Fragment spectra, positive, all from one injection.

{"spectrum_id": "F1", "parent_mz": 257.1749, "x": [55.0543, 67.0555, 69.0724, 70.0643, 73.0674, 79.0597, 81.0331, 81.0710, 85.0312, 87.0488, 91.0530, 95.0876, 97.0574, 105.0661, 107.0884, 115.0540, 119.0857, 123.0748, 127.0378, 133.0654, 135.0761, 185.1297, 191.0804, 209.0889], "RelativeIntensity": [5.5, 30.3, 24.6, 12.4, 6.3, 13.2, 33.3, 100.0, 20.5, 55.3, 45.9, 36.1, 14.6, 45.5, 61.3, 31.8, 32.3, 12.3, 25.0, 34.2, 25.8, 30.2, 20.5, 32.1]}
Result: Small ions: 81.0710 C6H9+, 70.0643 C4H8N+, 67.0555 C5H7+, 55.0543 C4H7+. Retention time: 948 s.

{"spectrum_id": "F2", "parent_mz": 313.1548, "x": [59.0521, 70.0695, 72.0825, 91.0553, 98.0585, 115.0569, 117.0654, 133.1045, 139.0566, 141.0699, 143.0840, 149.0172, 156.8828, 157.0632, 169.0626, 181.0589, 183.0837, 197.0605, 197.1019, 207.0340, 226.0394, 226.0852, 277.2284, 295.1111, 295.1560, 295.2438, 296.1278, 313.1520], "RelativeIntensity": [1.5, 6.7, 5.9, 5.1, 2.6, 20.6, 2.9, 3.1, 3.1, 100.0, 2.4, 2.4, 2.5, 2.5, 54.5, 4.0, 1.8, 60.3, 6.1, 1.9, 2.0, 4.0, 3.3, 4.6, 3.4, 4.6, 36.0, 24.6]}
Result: Neutral losses: NH3 to 296.1278. Small ions: 141.0699 C11H9+, 91.0553 C7H7+. Formula candidates: C13H26N2NaO3S+ (score 0.08, explains 77%). Retention time: 948 s.

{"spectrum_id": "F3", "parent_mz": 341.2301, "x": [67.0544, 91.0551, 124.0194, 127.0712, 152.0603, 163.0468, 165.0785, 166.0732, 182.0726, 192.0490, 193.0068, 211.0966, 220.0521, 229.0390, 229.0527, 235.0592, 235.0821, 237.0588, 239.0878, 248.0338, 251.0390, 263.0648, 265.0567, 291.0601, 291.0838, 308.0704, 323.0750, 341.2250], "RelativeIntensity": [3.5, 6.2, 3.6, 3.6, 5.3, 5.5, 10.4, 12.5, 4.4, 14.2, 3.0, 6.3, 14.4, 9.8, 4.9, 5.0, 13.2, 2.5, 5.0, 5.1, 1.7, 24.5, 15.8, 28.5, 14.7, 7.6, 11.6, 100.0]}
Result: Small ions: 91.0551 C7H7+, 67.0544 C5H7+. Possible markers: 91.0551 (benzyl or tropylium). Retention time: 948 s.

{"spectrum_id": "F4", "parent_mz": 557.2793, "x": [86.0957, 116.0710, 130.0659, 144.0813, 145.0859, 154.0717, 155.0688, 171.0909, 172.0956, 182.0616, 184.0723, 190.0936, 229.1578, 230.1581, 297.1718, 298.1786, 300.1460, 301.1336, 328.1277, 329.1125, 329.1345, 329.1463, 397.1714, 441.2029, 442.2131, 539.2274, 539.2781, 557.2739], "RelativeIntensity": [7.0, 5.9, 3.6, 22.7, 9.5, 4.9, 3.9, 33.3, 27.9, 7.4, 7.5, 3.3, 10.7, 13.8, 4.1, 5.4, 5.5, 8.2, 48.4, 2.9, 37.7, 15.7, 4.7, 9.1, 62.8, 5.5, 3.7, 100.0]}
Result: Likely formula C28H37N5O7 ([M+H]+, ion C28H38N5O7+). What was isolated is the M+1 isotope of that ion. Retention time: 948 s.

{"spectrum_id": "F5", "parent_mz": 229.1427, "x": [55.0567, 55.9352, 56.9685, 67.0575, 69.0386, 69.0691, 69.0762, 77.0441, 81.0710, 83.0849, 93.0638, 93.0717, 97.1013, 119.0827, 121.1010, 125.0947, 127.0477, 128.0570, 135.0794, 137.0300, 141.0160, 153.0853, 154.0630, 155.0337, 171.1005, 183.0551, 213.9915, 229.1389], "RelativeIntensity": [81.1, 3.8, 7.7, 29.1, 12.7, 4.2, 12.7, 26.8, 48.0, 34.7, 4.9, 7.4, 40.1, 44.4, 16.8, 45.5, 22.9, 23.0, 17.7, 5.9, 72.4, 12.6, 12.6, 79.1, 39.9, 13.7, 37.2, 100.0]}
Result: Neutral losses: C5H8O4 to 97.1013, C6H10O4 to 83.0849. Small ions: 121.1010 C9H13+, 97.1013 C7H13+, 83.0849 C6H11+, 81.0710 C6H9+, 69.0691 C5H9+. Retention time: 949 s.

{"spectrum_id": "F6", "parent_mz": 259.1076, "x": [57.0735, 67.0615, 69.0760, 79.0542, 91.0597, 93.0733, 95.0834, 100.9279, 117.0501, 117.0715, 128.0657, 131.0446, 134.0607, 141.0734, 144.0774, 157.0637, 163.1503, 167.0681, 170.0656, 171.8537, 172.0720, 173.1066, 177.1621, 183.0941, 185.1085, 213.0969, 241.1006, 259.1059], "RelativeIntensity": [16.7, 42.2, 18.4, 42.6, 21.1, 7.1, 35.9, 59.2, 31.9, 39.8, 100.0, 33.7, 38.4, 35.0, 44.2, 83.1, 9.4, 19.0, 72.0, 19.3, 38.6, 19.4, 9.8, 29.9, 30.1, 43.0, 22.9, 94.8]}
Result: Neutral losses: C2H2O3 to 185.1085. Small ions: 79.0542 C6H7+. Retention time: 950 s.

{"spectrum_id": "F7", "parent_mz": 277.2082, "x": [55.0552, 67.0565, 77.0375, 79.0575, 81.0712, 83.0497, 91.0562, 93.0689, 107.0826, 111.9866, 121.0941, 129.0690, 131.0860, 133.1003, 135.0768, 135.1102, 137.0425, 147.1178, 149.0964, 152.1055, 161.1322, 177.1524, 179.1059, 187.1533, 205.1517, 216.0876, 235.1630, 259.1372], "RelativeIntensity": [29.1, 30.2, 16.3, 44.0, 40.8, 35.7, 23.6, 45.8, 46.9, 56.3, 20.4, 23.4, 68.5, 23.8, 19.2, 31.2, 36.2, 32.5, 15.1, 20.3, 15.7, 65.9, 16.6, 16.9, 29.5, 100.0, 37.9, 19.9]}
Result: Neutral losses: C3H6 to 235.1630. Small ions: 55.0552 C4H7+. Retention time: 950 s.

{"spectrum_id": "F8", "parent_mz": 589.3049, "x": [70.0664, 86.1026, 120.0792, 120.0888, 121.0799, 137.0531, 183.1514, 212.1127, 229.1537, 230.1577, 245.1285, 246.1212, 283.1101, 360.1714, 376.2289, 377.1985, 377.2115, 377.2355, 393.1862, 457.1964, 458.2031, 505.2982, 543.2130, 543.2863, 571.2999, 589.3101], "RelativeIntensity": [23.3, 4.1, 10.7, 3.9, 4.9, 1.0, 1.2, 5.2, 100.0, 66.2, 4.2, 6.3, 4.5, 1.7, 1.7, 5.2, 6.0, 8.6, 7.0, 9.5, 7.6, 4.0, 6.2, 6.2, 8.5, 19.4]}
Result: Likely formula C29H41N5O8 ([M+H]+, ion C29H42N5O8+). What was isolated is the M+1 isotope of that ion. Retention time: 950 s.

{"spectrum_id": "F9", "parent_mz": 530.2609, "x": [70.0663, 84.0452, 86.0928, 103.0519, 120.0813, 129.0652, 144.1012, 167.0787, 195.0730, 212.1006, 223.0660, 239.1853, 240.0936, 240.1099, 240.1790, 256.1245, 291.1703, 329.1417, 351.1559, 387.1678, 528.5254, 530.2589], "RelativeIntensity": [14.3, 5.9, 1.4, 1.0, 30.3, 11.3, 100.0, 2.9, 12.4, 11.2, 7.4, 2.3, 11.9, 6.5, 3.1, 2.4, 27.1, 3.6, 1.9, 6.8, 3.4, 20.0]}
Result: Small ions: 120.0813 C8H10N+, 84.0452 C4H6NO+, 70.0663 C4H8N+. Possible markers: 120.0813 (phenylalanine immonium). Retention time: 952 s.

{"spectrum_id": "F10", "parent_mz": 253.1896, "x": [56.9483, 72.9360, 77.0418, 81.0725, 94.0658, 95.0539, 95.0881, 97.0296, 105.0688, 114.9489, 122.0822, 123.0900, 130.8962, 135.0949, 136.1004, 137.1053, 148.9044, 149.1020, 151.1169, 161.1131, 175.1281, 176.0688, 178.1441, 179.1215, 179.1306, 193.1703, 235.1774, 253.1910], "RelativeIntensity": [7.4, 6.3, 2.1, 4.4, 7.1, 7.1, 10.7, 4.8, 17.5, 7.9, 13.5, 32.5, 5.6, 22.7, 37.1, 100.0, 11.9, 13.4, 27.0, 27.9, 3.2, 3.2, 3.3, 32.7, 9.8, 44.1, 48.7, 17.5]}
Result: Neutral losses: C2H4O2 to 193.1703. Small ions: 122.0822 C4H12NO3+. Retention time: 955 s.

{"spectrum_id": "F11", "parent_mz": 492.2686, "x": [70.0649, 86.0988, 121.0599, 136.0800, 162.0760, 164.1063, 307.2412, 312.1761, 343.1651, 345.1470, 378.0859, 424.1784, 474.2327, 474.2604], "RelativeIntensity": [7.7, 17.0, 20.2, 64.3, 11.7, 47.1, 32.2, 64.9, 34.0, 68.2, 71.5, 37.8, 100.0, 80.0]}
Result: Neutral losses: H2O to 474.2604. Small ions: 70.0649 C4H8N+. Retention time: 955 s.

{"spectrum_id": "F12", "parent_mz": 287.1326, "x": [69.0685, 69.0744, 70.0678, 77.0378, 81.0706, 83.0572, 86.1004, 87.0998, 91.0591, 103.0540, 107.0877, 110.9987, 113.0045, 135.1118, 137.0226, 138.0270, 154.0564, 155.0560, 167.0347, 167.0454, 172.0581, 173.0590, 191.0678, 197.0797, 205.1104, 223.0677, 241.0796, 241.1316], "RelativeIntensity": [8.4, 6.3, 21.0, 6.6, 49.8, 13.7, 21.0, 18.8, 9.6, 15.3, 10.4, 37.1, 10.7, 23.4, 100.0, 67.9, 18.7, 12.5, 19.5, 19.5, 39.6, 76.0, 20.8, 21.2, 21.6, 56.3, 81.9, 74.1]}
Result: Best ion formula, uncertain: C13H20NO6+. What was isolated is the M+1 isotope of that ion. Retention time: 956 s.

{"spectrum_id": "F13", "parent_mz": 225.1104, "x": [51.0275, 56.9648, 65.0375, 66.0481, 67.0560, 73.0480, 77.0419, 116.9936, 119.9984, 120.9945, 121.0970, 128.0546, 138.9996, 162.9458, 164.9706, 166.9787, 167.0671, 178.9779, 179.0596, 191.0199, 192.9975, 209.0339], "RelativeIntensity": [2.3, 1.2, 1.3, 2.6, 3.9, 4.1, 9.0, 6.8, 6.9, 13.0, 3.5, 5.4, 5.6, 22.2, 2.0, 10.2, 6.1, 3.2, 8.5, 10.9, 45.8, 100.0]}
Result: The ion is C10H18NaO4+. Another ion of the same compound would help confirm this. Some main peaks are unassigned, so the spectrum may be mixed. Retention time: 960 s.

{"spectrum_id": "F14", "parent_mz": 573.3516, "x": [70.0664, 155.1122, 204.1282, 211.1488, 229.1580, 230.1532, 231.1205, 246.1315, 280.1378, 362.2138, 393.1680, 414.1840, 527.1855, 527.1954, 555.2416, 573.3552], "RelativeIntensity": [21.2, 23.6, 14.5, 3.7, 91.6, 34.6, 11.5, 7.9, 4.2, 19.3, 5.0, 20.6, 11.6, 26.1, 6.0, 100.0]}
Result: Likely formula C27H49N5O6S ([M+H]+, ion C27H50N5O6S+). What was isolated is the M+1 isotope of that ion. Retention time: 960 s.

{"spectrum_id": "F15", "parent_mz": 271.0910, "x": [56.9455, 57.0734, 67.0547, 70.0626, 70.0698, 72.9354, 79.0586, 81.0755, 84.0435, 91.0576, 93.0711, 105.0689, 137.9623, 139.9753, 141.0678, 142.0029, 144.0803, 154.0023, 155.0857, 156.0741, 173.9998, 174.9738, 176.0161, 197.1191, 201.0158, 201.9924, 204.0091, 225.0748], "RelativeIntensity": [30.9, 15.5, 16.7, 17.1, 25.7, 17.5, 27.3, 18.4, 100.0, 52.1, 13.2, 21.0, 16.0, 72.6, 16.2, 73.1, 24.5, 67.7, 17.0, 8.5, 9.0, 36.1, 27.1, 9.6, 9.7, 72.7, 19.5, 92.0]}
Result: Small ions: 155.0857 C12H11+, 93.0711 C7H9+, 67.0547 C5H7+. Retention time: 961 s.

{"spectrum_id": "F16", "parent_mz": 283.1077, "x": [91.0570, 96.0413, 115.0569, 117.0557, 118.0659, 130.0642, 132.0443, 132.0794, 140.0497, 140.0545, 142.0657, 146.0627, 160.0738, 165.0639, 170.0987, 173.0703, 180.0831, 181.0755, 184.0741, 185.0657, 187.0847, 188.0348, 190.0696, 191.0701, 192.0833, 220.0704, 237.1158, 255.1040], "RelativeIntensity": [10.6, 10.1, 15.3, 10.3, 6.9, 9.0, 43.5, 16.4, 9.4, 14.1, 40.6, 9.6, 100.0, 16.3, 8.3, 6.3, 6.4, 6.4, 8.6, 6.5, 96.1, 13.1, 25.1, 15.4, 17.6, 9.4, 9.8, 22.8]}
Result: Fragment formulas: 191.0701 C11H11O3+, 188.0348 C10H6NO3+, 142.0657 C10H8N+, 132.0443 C8H6NO+. Best ion formula, uncertain: C16H15N2O3+. Retention time: 962 s.

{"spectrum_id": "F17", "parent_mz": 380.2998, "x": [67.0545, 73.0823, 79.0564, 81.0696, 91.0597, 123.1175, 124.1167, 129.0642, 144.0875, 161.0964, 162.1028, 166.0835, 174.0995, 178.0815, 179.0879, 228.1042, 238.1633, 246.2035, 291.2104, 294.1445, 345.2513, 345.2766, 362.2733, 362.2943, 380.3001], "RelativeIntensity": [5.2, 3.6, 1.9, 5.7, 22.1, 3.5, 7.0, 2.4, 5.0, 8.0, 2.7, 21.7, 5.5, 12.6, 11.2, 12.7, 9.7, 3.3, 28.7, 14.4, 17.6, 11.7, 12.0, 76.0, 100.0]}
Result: Small ions: 81.0696 C6H9+, 67.0545 C5H7+. Retention time: 962 s.

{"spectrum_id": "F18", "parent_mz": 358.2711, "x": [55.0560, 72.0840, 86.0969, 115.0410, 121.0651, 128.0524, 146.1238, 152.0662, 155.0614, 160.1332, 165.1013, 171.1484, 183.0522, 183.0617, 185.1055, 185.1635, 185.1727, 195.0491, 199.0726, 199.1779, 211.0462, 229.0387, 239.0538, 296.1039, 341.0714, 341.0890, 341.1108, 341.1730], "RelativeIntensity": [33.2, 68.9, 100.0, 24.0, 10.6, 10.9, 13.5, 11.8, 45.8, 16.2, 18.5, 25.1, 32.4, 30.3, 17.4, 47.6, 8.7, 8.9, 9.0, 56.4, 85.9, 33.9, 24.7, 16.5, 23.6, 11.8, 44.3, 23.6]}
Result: Best ion formula, uncertain: C18H36N3O4+. This scan alone may not settle the call. Retention time: 964 s.

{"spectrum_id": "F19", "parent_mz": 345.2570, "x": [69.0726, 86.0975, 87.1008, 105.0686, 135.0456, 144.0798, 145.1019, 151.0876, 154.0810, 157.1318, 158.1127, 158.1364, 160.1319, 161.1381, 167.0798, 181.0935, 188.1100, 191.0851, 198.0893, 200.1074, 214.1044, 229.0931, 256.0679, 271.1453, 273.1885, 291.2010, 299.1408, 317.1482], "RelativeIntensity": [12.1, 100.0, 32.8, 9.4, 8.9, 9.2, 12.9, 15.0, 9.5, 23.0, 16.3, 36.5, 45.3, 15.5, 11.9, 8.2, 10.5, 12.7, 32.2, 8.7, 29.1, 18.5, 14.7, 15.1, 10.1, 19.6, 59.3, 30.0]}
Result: Small ions: 145.1019 C11H13+, 86.0975 C5H12N+. Possible markers: 86.0975 (leucine or isoleucine immonium). Retention time: 966 s.

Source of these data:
Source given for the study: vinegar
Mass spectrometer: Agilent 5977B,  TripleTOF5600
Material: commercial vinegar
Title: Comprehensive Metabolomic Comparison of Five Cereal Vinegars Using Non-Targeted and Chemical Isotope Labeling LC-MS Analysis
Tags: GC-MS, LC-MS
